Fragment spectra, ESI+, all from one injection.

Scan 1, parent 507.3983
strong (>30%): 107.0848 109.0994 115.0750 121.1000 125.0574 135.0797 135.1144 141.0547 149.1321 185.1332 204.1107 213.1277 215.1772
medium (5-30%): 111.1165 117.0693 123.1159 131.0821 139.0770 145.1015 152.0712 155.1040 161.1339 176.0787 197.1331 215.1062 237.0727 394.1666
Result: By mass alone: 152.0712 C8H10NO2+, 149.1321 C11H17+, 145.1015 C11H13+, 117.0693 C9H9+, 111.1165 C8H15+. No formula scored well. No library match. Observed at 14.8 min.

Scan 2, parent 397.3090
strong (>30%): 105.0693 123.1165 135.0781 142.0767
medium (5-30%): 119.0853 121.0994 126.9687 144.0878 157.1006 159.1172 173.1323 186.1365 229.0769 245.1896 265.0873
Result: By mass alone: 173.1323 C13H17+, 159.1172 C12H15+, 157.1006 C12H13+, 123.1165 C9H15+, 119.0853 C9H11+, 105.0693 C8H9+. No formula scored well. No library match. Observed at 14.8 min.

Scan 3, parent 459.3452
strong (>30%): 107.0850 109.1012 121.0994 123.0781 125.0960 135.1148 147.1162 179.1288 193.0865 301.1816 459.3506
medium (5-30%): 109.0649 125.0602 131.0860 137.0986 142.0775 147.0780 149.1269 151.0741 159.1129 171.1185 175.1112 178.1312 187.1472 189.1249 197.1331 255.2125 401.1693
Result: By mass alone: 149.1269 C6H17N2O2+, 147.1162 C11H15+, 131.0860 C10H11+, 125.0602 C7H9O2+, 109.1012 C8H13+, 107.0850 C8H11+. No formula scored well. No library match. Observed at 14.8 min.

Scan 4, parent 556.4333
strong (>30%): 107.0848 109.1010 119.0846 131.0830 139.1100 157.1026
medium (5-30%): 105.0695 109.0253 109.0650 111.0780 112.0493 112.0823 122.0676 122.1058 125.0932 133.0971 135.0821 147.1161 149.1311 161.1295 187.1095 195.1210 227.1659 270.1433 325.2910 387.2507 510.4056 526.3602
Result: By mass alone: 147.1161 C11H15+, 109.1010 C8H13+, 105.0695 C8H9+. No formula scored well. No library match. Observed at 14.8 min.

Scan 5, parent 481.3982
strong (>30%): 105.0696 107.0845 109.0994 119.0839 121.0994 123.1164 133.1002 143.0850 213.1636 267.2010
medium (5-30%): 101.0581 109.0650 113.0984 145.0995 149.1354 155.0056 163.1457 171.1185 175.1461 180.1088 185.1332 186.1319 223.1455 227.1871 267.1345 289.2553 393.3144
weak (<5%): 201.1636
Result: By mass alone: 143.0850 C11H11+, 123.1164 C9H15+, 105.0696 C8H9+. Candidate ion formulas, none certain: C28H53N2O4+ (81% of fragment height). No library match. Observed at 14.8 min.

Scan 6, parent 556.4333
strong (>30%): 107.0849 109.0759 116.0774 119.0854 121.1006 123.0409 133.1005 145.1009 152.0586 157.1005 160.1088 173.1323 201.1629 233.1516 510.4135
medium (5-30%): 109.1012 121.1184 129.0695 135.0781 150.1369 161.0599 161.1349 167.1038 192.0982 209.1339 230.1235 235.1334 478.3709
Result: By mass alone: 173.1323 C13H17+, 157.1005 C12H13+, 145.1009 C11H13+, 129.0695 C10H9+, 119.0854 C9H11+, 109.1012 C8H13+, 109.0759 C6H9N2+, 107.0849 C8H11+. No formula scored well. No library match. Observed at 14.8 min.

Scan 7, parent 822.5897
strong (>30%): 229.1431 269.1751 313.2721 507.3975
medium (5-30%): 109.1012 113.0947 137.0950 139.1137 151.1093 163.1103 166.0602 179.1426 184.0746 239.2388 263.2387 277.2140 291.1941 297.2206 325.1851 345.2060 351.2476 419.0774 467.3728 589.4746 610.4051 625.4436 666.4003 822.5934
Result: By mass alone: 109.1012 C8H13+. No formula scored well. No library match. Observed at 14.9 min.

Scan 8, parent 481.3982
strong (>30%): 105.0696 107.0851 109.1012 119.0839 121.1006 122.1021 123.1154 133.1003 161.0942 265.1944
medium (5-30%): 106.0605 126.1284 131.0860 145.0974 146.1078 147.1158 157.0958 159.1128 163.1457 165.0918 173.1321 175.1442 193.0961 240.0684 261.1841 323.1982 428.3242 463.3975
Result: By mass alone: 173.1321 C13H17+, 131.0860 C10H11+, 126.1284 C8H16N+, 109.1012 C8H13+, 107.0851 C8H11+, 105.0696 C8H9+. Candidate ion formulas, none certain: C28H53N2O4+ (77% of fragment height). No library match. Observed at 14.9 min.

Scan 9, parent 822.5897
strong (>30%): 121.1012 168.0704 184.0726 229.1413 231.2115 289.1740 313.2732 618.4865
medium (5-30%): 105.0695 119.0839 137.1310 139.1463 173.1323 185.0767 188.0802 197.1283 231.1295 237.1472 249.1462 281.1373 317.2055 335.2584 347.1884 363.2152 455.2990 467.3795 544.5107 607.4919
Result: By mass alone: 173.1323 C13H17+, 139.1463 C10H19+, 105.0695 C8H9+. No formula scored well. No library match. Observed at 14.9 min.

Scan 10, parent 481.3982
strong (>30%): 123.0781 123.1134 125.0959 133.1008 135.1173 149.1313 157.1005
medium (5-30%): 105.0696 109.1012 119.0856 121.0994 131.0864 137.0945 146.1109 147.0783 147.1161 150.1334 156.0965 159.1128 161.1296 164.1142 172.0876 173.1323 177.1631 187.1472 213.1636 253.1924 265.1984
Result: By mass alone: 173.1323 C13H17+, 157.1005 C12H13+, 147.1161 C11H15+, 135.1173 C10H15+, 119.0856 C9H11+, 109.1012 C8H13+, 105.0696 C8H9+. No formula scored well. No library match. Observed at 14.9 min.

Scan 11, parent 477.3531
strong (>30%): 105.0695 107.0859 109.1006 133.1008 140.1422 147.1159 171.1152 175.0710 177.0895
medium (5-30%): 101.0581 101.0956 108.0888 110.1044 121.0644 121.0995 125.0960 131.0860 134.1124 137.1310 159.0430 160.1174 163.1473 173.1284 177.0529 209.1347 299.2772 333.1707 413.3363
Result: Neutral losses: CH2O2 + H2O to 413.3363. By mass alone: 140.1422 C9H18N+, 131.0860 C10H11+, 109.1006 C8H13+, 107.0859 C8H11+, 105.0695 C8H9+. Candidate ion formulas, none certain: C24H49N2O7+ (85% of fragment height). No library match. Observed at 14.9 min.

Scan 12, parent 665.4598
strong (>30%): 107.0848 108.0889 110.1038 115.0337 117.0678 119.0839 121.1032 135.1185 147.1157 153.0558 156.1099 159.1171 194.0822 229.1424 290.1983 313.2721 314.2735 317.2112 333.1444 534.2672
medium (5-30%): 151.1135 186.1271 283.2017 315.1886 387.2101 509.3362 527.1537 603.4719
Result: By mass alone: 159.1171 C12H15+. No formula scored well. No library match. Observed at 15.0 min.

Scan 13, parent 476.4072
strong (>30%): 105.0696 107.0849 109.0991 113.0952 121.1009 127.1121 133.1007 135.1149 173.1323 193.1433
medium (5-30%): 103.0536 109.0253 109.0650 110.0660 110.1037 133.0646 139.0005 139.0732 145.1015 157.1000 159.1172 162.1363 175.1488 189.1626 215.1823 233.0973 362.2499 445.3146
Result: Ion C30H54NO3+, likely [M+NH4]+ of C30H50O3; structure open. This scan alone may not settle the call. Estimated probability 0.88. Observed at 15.0 min.
Peaks:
m/z 103.0536 C8H7+
m/z 105.0696 C8H9+
m/z 107.0849 C8H11+
m/z 109.0650 C7H9O+
m/z 113.0952 C7H13O+
m/z 127.1121 C8H15O+
m/z 133.0646 C9H9O+
m/z 145.1015 C11H13+
m/z 157.1000 C12H13+
m/z 159.1172 C12H15+
m/z 173.1323 C13H17+
m/z 175.1488 C13H19+
m/z 189.1626 C14H21+

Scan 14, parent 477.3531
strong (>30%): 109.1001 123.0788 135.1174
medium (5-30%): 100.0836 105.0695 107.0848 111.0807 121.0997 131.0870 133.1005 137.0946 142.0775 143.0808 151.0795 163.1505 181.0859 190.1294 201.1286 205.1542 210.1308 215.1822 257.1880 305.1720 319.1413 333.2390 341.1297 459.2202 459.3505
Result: By mass alone: 135.1174 C10H15+, 105.0695 C8H9+. Candidate ion formulas, none certain: C24H49N2O7+ (70% of fragment height). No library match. Observed at 15.0 min.

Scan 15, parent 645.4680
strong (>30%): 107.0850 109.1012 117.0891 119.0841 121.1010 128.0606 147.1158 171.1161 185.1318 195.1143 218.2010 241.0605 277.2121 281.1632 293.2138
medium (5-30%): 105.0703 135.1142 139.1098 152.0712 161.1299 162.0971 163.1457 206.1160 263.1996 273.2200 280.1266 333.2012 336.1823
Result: By mass alone: 171.1161 C13H15+, 152.0712 C8H10NO2+, 109.1012 C8H13+, 107.0850 C8H11+, 105.0703 C8H9+. No formula scored well. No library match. Observed at 15.1 min.

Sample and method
Sample origin: Oldenlandia diffusa
Instrument: 6545 Q-TOF LC/MS
Preparation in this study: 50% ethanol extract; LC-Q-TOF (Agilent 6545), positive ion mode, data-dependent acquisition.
Material: herbal medicine (traditional Chinese medicine) extract
Extract: 50% ethanol
Data set: TCM BHSSC 50% EtOH extract Positive ion data
Keywords: TCM, 50% EtOH extract
Accession: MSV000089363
